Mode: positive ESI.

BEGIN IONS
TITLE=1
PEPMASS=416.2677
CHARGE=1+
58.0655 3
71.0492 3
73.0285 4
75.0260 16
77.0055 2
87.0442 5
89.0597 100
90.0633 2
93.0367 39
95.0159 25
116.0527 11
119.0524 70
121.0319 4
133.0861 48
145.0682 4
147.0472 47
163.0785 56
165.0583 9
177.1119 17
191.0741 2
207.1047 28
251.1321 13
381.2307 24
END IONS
Neutral losses: H2O + NH3 to 381.2307. Fragments with one fitting formula: 133.0861 C6H13O3+, 89.0597 C4H9O2+, 87.0442 C4H7O2+. Often a marker: 133.0861 (polyethylene glycol unit), 89.0597 (polyethylene glycol unit); isomers are possible. It comes off at 3.8 min.

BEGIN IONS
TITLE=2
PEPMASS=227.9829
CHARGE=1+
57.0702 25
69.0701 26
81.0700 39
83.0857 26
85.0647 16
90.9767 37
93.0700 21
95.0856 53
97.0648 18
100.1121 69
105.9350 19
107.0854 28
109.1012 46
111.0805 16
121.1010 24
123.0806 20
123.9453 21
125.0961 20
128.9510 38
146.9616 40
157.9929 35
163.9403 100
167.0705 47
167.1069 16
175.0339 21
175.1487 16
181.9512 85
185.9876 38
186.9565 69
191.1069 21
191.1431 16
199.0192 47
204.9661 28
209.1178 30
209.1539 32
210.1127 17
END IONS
Probably not a sample metabolite as such: iron adduct ion, FeC6H8N2O4+. (p = 0.87). It comes off at 3.9 min.

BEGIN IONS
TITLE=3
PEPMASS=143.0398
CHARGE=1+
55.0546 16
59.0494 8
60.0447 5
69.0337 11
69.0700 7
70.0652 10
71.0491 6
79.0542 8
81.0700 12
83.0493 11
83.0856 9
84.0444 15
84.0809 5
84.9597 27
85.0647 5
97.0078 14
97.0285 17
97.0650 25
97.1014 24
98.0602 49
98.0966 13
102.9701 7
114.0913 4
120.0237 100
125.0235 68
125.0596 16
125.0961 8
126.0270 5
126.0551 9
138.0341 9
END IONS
Fragments with one fitting formula: 98.0602 C5H8NO+, 97.0650 C6H9O+, 84.0444 C4H6NO+, 83.0493 C5H7O+, 81.0700 C6H9+, 79.0542 C6H7+, 70.0652 C4H8N+, 69.0337 C4H5O+. It comes off at 3.8 min.

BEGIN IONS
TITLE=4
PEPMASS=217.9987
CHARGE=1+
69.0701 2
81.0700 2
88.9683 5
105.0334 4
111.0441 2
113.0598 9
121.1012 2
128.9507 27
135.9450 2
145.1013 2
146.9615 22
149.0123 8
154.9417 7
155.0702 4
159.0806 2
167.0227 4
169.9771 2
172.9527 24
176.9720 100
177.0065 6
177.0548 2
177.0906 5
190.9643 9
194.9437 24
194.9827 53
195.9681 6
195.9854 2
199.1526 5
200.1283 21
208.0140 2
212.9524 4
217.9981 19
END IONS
Reads as inorganic or metal-containing ion. (p = 0.80). It comes off at 3.8 min.

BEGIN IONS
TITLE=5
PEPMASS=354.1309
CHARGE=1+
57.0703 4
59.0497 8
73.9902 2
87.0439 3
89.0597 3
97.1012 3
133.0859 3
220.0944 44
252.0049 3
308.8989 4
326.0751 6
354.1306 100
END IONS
Ranked ion formulas (unconfirmed): C13H25NO8P+ (70% of fragment height); C18H21NNaO5+ (70% of fragment height). Fragments with one fitting formula: 133.0859 C6H13O3+, 97.1012 C7H13+, 89.0597 C4H9O2+, 87.0439 C4H7O2+, 59.0497 C3H7O+, 57.0703 C4H9+. It comes off at 3.8 min.

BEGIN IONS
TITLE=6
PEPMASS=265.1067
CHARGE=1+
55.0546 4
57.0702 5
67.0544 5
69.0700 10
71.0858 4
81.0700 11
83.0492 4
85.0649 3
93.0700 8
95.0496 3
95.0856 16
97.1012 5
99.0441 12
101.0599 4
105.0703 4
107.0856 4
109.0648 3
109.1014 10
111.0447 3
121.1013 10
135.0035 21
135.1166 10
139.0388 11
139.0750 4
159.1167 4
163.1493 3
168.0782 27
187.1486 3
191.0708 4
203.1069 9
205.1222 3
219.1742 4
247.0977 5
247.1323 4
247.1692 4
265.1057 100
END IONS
Likely formula C14H16O5 ([M+H]+, ion C14H17O5+). A better scan would help confirm this. (p = 0.89). It comes off at 3.8 min.
Candidates for C14H16O5 [M+H]+, with the chance of each: COc1cc(C(C)C2OC(=O)C=C2C)oc(=O)c1C: 0.26; Infectopyrone, COc1cc(C(C)=CC(C)=CC(=O)O)oc(=O)c1C: 0.04; none of these: 0.70

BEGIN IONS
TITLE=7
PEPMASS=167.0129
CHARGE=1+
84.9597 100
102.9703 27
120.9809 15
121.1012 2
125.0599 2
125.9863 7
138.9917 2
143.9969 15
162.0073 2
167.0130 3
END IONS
Reads as inorganic or metal-containing ion. (p = 0.80). It comes off at 3.8 min.

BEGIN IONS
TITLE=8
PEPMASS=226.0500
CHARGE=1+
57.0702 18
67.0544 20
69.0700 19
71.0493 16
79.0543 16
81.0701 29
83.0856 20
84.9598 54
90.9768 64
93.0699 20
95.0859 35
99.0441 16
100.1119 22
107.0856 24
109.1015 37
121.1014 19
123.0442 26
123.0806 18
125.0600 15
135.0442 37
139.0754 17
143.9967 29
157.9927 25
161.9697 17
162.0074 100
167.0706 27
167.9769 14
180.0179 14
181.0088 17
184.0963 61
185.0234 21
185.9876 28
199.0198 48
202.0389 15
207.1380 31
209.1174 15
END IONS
Best ion formula, uncertain: C13H8NO3+. Another ion of the same compound would help confirm this. Some main peaks are unassigned, so the spectrum may be mixed. It comes off at 3.8 min.

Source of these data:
Mass spectrometer: Q Exactive
Method: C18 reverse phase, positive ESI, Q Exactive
Run type: blank
Data set: Chemical and Genetic Fungal Diversity
